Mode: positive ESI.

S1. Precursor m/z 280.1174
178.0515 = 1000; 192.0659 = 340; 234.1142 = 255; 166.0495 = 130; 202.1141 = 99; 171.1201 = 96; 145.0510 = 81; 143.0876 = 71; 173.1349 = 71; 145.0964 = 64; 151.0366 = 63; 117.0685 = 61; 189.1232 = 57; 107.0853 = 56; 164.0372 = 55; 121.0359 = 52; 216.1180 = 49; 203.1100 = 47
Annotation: C14H18NO5+; most likely C14H17NO5 as [M+H]+. No structure assigned. (p = 0.77). tR 215 s.
Peak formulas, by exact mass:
107.0853 = C8H11+
166.0495 = C8H8NO3+
178.0515 = C9H8NO3+
192.0659 = C10H10NO3+
234.1142 = C13H16NO3+

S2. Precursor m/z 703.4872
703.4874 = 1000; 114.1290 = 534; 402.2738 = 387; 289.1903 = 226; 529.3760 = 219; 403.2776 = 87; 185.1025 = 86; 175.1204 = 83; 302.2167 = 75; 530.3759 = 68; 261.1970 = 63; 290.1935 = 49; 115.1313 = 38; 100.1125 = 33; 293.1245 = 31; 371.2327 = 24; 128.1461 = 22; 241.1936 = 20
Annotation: Best ion formula, uncertain: C36H63N8O6+. (p = 0.67). tR 211 s.
Ranked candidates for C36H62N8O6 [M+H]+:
17% CCC(C)C(C(=O)NC(CCCN=C(N)N)C(=O)O)N(C)C(=O)C(CC(C)C)NC(=O)C(Cc1ccccc1)NC(=O)C(CC(C)C)N(C)C
83% not listed
Peak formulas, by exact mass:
100.1125 = C6H14N+
114.1290 = C7H16N+
175.1204 = C6H15N4O2+
261.1970 = C16H25N2O+
289.1903 = C13H21N8+
293.1245 = C13H17N4O4+
529.3760 = C30H49N4O4+
703.4874 = precursor

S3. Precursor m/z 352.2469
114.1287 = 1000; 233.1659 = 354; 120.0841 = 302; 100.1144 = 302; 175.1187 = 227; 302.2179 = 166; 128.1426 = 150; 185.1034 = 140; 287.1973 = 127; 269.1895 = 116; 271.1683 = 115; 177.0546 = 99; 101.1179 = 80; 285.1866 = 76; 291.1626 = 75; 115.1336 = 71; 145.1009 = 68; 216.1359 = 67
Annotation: Best ion formula, uncertain: C20H34NO4+. A better scan would help confirm this. tR 207 s.

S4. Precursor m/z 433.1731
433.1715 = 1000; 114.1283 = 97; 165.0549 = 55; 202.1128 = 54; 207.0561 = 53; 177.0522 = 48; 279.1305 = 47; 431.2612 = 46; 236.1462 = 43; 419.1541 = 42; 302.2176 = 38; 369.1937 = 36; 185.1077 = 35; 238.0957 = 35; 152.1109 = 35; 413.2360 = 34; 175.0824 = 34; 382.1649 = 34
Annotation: Low-mass fragments fit 114.1283 C7H16N+. No confident formula. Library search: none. tR 226 s.

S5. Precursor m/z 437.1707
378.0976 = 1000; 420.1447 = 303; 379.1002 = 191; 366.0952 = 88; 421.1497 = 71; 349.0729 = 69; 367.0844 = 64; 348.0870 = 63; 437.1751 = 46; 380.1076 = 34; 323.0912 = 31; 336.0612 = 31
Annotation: Precursor loses NH3 to 420.1447, C3H9N to 378.0976. Ranked ion formulas (unconfirmed): C24H25N2O6+, score 0.89; C16H29N4O8S+, score 0.08. If C24H25N2O6+: fragment formulas: 420.1447 C24H22NO6+, 378.0976 C21H16NO6+, 349.0729 C20H13O6+, 348.0870 C20H14NO5+. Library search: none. tR 210 s.

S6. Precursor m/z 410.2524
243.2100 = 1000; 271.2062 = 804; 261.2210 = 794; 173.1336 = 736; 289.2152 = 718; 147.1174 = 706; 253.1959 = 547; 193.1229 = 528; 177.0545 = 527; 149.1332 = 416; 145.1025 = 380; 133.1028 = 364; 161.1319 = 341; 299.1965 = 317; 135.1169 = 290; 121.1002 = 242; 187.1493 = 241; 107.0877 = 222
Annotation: Best ion formula, uncertain: C22H36NO6+. (p = 0.77). tR 222 s.
Peak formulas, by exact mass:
135.1169 = C10H15+
145.1025 = C11H13+
147.1174 = C11H15+
149.1332 = C11H17+
173.1336 = C13H17+
177.0545 = C10H9O3+
187.1493 = C14H19+
193.1229 = C12H17O2+
253.1959 = C19H25+
261.2210 = C18H29O+
271.2062 = C19H27O+

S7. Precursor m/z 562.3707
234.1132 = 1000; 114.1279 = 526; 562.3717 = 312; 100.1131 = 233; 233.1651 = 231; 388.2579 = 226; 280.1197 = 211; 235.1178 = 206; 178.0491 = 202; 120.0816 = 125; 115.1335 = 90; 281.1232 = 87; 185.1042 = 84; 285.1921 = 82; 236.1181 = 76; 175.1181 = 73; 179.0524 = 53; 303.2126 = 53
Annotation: Low-mass fragments fit 120.0816 C8H10N+, 114.1279 C7H16N+, 100.1131 C6H14N+. No confident formula. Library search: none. tR 212 s.

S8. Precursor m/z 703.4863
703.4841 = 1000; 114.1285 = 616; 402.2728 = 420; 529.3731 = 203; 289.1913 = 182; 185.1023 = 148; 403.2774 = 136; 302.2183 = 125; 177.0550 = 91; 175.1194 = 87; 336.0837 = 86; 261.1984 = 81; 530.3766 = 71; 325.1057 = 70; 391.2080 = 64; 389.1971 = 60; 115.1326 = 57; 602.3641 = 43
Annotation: Best ion formula, uncertain: C36H63N8O6+. (p = 0.67). tR 214 s.
Ranked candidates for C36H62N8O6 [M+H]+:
16% CCC(C)C(C(=O)NC(CCCN=C(N)N)C(=O)O)N(C)C(=O)C(CC(C)C)NC(=O)C(Cc1ccccc1)NC(=O)C(CC(C)C)N(C)C
84% not listed
Peak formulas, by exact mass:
114.1285 = C7H16N+
175.1194 = C6H15N4O2+
177.0550 = C10H9O3+
261.1984 = C16H25N2O+
289.1913 = C17H25N2O2+
325.1057 = C15H13N6O3+
389.1971 = C22H29O6+
402.2728 = C18H36N5O5+
529.3731 = C25H49N6O6+
703.4841 = precursor

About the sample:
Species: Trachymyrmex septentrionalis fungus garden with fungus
Acquired on: maXis
Study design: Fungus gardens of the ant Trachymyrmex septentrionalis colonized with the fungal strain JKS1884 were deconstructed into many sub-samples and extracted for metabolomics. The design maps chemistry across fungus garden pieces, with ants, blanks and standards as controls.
Sample metadata: material: fungus garden; extract: dichloromethane-methanol 2:1; method: C18 reverse phase, ESI positive, maXis Q-TOF; strain: JKS1884
Dataset: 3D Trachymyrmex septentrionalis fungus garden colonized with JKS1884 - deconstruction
